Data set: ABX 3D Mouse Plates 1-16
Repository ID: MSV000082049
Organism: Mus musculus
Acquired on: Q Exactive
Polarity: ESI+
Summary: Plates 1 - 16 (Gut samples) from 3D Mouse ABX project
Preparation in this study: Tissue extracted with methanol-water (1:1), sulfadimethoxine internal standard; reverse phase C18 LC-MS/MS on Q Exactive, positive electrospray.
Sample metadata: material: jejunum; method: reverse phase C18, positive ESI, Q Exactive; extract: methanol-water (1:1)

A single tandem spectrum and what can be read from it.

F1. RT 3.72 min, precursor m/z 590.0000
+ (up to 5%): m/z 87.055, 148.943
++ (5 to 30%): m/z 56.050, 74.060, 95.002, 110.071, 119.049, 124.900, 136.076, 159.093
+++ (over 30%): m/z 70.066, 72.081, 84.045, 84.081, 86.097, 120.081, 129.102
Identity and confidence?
Small ions: 136.076 C8H10NO+, 129.102 C6H13N2O+, 120.081 C8H10N+, 110.071 C5H8N3+, 86.097 C5H12N+, 84.081 C5H10N+, 84.045 C4H6NO+, 74.060 C3H8NO+, 72.081 C4H10N+, 70.066 C4H8N+, 56.050 C3H6N+.
